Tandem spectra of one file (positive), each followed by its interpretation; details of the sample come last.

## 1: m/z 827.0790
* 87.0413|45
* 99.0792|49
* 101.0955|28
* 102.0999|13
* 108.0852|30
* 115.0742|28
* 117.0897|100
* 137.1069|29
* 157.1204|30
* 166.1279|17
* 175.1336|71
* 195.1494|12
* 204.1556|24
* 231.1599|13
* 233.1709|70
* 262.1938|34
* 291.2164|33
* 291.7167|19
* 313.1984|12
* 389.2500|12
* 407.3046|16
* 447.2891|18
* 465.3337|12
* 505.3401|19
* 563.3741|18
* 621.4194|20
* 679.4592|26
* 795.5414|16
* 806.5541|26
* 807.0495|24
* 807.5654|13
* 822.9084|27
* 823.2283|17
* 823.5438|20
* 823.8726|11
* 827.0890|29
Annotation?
Small ions: 137.1069 C8H13N2+, 115.0742 C6H11O2+, 101.0955 C6H13O+. Observed at 9.0 min.

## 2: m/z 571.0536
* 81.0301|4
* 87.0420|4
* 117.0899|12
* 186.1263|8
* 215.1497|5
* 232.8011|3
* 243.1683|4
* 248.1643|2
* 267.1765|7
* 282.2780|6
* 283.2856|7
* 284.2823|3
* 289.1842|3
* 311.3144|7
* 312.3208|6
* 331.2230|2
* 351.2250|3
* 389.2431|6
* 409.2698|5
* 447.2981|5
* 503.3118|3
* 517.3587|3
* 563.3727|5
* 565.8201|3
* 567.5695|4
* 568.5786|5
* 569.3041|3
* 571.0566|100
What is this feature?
Small ions: 117.0899 C6H13O2+. Candidate ion formulas, none certain: C19H26BrN4NaO8P+, score 0.45. Observed at 9.0 min.

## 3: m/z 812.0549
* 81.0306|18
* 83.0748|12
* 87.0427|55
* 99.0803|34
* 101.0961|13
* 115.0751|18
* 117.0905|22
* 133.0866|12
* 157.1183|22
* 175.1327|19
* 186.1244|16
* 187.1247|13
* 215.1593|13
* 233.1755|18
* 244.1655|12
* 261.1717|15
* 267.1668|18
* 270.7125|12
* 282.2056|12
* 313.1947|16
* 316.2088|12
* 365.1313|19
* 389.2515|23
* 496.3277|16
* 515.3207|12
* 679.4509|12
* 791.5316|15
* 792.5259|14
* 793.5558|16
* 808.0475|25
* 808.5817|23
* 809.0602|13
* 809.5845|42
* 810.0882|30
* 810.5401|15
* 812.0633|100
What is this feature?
Small ions: 117.0905 C6H13O2+, 115.0751 C6H11O2+, 99.0803 C6H11O+. Observed at 9.0 min.

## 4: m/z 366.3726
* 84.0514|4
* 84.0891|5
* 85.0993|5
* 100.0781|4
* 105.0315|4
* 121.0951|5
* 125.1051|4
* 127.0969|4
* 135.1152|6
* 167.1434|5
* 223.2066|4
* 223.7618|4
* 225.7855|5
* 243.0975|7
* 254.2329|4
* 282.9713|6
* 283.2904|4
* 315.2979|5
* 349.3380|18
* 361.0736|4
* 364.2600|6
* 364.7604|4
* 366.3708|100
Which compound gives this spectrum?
Composition C24H48NO+; not identified further. A better scan would help confirm this. Observed at 8.9 min.

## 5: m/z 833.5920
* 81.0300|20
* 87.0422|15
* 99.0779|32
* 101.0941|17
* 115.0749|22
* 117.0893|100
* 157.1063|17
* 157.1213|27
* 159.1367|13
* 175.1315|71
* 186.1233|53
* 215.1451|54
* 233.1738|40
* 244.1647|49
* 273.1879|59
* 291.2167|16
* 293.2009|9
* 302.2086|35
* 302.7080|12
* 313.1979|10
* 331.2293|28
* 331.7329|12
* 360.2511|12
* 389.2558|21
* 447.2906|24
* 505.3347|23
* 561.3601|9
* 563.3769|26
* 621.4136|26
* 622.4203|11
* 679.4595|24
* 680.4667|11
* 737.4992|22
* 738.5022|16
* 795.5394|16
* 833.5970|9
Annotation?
Small ions: 159.1367 C9H19O2+, 157.1213 C9H17O2+, 115.0749 C6H11O2+. Observed at 8.9 min.

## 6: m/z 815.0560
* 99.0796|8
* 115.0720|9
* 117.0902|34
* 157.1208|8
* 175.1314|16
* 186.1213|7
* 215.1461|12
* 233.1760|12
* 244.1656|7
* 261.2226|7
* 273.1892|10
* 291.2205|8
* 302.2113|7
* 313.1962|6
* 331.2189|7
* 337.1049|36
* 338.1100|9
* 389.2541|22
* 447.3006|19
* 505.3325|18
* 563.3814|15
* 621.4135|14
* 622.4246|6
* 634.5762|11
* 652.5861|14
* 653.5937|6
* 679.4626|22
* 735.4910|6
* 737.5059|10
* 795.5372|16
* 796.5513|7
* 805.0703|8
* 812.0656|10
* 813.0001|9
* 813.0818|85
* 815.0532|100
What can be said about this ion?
Small ions: 157.1208 C9H17O2+, 117.0902 C6H13O2+, 99.0796 C6H11O+. Observed at 8.9 min.

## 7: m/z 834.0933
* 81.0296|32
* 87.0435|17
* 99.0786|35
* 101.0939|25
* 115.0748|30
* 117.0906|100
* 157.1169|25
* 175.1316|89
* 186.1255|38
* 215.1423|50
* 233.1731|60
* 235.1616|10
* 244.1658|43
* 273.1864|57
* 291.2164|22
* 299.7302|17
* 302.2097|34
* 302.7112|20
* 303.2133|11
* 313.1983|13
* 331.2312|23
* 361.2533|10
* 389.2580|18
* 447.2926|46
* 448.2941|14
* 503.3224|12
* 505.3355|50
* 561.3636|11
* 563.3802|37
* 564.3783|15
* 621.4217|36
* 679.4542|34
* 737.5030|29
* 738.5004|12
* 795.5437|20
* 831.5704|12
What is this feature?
Small ions: 117.0906 C6H13O2+, 115.0748 C6H11O2+, 87.0435 C4H7O2+. Observed at 8.9 min.

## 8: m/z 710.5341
* 117.0881|7
* 131.0831|7
* 145.0956|7
* 157.1164|5
* 175.1358|8
* 205.1249|4
* 206.1389|4
* 213.1637|6
* 215.1592|7
* 227.1456|6
* 231.1798|5
* 239.1821|5
* 243.1033|5
* 259.1689|4
* 280.2663|4
* 309.2598|12
* 320.2335|6
* 337.1000|5
* 337.2188|5
* 337.2563|11 C17H37O6+
* 355.2633|23
* 356.2707|7
* 365.0865|4
* 365.1351|100 C22H21O5+
* 366.1375|18
* 412.2796|8
* 430.2312|8
* 430.2913|31 C26H40NO4+
* 431.2997|7
* 432.2947|6
* 707.4896|12
* 707.5380|9
* 707.5757|7
* 708.4871|10
* 708.5390|5
* 710.5326|19 precursor
Annotation?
Tentative composition C44H72NO6+. Observed at 8.9 min.

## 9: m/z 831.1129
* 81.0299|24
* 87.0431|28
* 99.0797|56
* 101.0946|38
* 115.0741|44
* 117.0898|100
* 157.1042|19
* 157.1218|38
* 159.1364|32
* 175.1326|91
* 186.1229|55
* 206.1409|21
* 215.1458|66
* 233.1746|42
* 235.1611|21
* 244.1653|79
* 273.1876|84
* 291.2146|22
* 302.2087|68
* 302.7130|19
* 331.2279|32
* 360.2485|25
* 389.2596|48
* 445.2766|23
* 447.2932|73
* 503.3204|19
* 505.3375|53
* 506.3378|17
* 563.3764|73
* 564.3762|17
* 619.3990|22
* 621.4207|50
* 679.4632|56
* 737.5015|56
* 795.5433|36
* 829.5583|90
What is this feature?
Small ions: 159.1364 C9H19O2+, 117.0898 C6H13O2+, 115.0741 C6H11O2+, 99.0797 C6H11O+, 87.0431 C4H7O2+. Observed at 9.0 min.

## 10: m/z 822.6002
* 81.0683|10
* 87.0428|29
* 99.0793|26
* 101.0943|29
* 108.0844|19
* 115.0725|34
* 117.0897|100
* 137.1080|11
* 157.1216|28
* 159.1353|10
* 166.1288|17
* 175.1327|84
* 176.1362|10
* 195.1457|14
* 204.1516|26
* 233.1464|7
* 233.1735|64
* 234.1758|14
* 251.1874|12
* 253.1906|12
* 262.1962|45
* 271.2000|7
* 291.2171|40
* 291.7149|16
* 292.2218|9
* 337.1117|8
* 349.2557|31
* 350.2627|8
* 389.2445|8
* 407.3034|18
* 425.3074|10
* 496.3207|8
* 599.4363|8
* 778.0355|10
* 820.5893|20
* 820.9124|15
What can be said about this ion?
Small ions: 157.1216 C9H17O2+, 117.0897 C6H13O2+, 99.0793 C6H11O+, 87.0428 C4H7O2+. Observed at 9.0 min.

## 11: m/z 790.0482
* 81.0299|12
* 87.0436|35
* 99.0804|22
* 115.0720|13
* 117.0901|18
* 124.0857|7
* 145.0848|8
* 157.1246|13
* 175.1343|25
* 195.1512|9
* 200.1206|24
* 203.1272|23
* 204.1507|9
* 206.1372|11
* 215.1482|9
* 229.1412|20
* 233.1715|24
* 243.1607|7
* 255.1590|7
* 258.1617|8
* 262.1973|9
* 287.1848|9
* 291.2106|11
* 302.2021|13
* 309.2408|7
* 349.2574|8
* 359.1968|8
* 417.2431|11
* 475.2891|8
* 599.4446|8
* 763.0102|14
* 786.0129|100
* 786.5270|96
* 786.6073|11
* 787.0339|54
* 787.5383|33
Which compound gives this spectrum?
Small ions: 145.0848 C7H13O3+, 124.0857 C6H10N3+, 117.0901 C6H13O2+, 87.0436 C4H7O2+. Observed at 8.9 min.

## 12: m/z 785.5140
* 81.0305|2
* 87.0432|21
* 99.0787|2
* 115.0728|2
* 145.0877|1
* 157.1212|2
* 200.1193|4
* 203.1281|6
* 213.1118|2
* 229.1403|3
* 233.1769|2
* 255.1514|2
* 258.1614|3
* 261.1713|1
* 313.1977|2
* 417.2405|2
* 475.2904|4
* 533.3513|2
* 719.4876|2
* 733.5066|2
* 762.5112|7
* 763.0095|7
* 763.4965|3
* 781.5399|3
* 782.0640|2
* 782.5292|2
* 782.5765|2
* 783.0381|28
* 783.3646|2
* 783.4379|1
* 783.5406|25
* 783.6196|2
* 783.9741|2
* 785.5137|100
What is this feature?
Small ions: 157.1212 C9H17O2+, 87.0432 C4H7O2+. Observed at 8.9 min.

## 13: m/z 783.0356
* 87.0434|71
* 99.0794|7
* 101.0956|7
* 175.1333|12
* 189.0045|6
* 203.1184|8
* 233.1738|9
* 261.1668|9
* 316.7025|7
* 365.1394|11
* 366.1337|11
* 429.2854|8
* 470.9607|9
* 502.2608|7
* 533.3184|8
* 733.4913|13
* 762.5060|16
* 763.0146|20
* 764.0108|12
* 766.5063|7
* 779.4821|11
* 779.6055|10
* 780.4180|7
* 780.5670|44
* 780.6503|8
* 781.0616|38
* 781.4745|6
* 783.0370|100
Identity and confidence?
Small ions: 101.0956 C6H13O+, 99.0794 C6H11O+, 87.0434 C4H7O2+. Observed at 8.9 min.

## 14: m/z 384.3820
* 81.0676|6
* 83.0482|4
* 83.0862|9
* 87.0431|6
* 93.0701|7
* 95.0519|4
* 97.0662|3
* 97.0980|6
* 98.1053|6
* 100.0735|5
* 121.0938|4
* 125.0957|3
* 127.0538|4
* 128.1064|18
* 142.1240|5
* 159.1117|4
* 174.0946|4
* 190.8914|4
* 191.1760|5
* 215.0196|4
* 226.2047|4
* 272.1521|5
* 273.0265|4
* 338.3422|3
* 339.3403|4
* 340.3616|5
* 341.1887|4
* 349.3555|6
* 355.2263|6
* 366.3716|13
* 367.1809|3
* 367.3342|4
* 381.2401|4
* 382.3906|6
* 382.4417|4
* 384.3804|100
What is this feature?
Composition C24H50NO2+; not identified further. A better scan would help confirm this. Observed at 9.0 min.

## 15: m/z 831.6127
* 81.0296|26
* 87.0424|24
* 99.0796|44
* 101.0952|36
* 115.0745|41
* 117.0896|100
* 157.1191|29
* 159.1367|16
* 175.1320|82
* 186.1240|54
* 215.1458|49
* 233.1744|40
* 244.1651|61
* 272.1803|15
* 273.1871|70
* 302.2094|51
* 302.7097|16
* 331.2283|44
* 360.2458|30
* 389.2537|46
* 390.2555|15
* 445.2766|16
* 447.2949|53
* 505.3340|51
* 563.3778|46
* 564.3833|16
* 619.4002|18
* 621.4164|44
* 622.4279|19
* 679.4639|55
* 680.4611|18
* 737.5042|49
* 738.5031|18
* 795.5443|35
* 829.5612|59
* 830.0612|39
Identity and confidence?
Small ions: 159.1367 C9H19O2+, 115.0745 C6H11O2+, 101.0952 C6H13O+, 99.0796 C6H11O+. Observed at 9.0 min.

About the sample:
Source: Homo sapiens
Acquired on: maXis
Preparation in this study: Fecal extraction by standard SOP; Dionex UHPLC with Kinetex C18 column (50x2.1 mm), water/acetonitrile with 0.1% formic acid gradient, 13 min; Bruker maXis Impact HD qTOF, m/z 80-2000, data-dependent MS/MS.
Sample: material: feces
Data set: Danone fermentation study
Tags: fecal, fermentation, fermented foods
